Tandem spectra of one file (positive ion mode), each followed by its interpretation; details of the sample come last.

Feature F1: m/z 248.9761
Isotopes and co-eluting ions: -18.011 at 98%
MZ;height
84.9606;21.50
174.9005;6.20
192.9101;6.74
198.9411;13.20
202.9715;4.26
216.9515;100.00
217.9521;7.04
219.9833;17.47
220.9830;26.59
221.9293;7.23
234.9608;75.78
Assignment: Likely inorganic or metal-containing ion. RT 1.0 min. CE 30.

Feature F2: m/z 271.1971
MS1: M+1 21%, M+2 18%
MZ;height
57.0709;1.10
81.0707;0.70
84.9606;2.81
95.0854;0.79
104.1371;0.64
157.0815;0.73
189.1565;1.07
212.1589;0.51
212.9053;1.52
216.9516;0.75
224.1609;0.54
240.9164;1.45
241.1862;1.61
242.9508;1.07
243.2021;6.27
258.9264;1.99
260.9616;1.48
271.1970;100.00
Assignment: No annotation. RT 1.0 min. CE 30.

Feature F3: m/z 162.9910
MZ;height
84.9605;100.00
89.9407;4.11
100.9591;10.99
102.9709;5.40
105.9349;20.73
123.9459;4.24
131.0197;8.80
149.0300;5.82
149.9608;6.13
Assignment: Likely inorganic or metal-containing ion. RT 1.0 min. CE 30.

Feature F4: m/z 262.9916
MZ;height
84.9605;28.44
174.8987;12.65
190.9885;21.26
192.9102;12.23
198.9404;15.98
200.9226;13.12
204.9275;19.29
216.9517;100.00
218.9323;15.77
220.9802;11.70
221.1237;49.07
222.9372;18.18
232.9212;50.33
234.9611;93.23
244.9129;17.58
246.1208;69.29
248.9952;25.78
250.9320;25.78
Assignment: Likely inorganic or metal-containing ion. RT 1.0 min. CE 30.

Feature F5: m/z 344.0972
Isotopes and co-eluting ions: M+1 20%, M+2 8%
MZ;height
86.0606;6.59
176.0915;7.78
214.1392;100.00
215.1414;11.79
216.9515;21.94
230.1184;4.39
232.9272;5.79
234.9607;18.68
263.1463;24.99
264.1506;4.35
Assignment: Formula candidates: C15H22NO4S2+ (score 0.19, explains 41%). Low-mass fragments fit 86.0606 C4H8NO+. RT 1.0 min. CE 30.

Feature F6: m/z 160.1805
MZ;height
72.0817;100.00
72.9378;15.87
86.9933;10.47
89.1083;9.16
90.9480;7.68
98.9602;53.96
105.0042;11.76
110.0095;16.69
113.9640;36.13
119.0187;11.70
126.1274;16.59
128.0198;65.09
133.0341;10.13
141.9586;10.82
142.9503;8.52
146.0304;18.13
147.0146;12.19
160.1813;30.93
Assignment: Composition C8H22N3+; not identified further. Much of the strong signal is not assigned to this ion. RT 1.0 min. CE 30.

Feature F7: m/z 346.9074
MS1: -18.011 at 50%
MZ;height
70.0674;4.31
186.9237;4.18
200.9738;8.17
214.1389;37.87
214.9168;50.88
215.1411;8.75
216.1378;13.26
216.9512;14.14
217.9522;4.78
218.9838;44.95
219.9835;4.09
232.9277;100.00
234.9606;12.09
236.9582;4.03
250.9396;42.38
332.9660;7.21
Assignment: Likely inorganic or metal-containing ion. RT 1.0 min. CE 30.

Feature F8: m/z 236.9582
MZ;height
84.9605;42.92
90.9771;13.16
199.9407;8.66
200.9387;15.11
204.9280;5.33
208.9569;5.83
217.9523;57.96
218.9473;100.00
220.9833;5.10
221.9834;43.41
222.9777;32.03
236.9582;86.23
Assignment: Likely inorganic or metal-containing ion. RT 1.0 min. CE 30.

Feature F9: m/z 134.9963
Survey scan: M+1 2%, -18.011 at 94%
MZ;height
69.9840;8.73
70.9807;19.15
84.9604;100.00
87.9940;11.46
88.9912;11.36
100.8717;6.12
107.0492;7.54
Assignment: Likely inorganic or metal-containing ion. RT 1.0 min. CE 30.

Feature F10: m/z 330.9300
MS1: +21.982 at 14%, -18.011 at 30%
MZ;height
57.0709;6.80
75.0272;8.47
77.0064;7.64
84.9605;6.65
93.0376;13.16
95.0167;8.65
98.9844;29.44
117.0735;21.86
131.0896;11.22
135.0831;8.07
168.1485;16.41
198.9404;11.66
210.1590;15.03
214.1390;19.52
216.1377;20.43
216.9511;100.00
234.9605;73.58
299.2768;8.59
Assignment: Likely inorganic or metal-containing ion. RT 1.0 min. CE 30.

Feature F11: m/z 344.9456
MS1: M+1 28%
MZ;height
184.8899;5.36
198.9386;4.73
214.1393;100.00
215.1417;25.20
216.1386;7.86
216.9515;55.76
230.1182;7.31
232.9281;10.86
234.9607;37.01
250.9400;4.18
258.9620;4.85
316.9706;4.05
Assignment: Likely inorganic or metal-containing ion. RT 1.0 min. CE 30.

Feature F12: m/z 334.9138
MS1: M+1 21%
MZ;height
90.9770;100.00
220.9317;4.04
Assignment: Likely inorganic or metal-containing ion. RT 1.0 min. CE 30.

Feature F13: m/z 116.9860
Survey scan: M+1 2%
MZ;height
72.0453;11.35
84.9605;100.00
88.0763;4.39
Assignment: Likely inorganic or metal-containing ion. A better scan would help confirm this. RT 1.1 min. CE 30.

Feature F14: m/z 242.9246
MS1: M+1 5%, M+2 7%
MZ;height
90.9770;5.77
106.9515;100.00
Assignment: Likely inorganic or metal-containing ion. RT 1.1 min. CE 30.

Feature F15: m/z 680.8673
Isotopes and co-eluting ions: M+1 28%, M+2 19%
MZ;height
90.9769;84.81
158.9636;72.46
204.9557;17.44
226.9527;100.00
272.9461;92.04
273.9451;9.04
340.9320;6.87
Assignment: Likely inorganic or metal-containing ion. RT 1.1 min. CE 30.

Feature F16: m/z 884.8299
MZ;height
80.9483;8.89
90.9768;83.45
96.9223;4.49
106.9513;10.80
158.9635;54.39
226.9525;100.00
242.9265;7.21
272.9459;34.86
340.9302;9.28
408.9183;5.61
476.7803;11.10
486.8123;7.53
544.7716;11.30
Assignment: Likely salt cluster ion: C12H23O24S2PNa7K2+. RT 1.1 min. CE 30.

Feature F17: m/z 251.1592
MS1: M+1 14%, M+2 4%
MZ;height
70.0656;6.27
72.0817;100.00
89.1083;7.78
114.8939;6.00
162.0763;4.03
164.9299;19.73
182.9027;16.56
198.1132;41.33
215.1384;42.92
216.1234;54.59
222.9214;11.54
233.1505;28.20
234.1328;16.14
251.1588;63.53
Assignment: Losses from the precursor: H2O to 233.1505, H2O + NH3 to 216.1234, 2 H2O to 215.1384. Low-mass fragments fit 70.0656 C4H8N+. RT 1.1 min. CE 30.

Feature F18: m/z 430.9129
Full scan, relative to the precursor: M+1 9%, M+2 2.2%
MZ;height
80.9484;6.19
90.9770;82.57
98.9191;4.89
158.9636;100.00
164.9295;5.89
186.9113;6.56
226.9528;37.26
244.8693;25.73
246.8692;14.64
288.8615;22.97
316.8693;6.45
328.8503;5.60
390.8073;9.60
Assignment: Likely salt cluster ion: C6H6O12Na7+. RT 1.1 min. CE 30.

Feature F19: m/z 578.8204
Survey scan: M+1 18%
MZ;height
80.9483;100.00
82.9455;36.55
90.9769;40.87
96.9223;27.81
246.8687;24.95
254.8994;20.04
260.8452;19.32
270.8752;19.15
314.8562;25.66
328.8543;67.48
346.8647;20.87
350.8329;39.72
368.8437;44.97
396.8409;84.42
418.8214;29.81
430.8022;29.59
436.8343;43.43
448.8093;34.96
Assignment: Likely inorganic or metal-containing ion. RT 1.1 min. CE 30.

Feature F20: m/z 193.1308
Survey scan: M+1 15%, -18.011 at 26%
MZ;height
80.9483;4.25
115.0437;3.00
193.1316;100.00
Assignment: Composition C9H18N2NaO+; not identified further. Another ion of the same compound would help confirm this. RT 1.1 min. CE 30.

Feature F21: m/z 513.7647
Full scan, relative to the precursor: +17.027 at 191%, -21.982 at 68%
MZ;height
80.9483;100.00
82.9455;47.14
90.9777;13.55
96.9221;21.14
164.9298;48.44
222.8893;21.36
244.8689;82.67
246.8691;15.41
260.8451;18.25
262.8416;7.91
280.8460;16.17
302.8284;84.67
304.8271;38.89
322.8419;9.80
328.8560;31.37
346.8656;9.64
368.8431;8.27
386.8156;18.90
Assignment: Likely inorganic or metal-containing ion. RT 1.1 min. CE 30.

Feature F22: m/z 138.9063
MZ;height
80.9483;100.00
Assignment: Likely inorganic or metal-containing ion. RT 1.1 min. CE 30.

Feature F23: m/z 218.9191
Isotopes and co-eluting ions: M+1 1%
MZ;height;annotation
80.9483;5.73;
82.9456;100.00;CHCl2+
90.9769;32.08;
Assignment: Ion formula probably C3HCl2F3NaO2+. RT 1.2 min. CE 30.
Ranked candidates for C3HCl2F3O2 [M+Na]+: dichloromethyl 2,2,2-trifluoroacetate, O=C(OC(Cl)Cl)C(F)(F)F (36%); other (64%)

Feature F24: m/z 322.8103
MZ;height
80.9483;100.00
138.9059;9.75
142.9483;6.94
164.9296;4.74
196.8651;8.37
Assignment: Likely inorganic or metal-containing ion. RT 1.2 min. CE 30.

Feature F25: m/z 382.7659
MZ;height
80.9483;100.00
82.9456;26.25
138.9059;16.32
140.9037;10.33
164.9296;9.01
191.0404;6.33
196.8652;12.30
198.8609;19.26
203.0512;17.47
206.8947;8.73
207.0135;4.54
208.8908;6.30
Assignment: Likely inorganic or metal-containing ion. RT 1.2 min. CE 30.

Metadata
Organism: Homo sapiens
Instrument: Agilent 6545 QTOF
Genotype: KDM2B knockdown (shKDM2B)
Material: breast cancer cells
Extract: 80% methanol
Strain: MDA-MB-231
Sample: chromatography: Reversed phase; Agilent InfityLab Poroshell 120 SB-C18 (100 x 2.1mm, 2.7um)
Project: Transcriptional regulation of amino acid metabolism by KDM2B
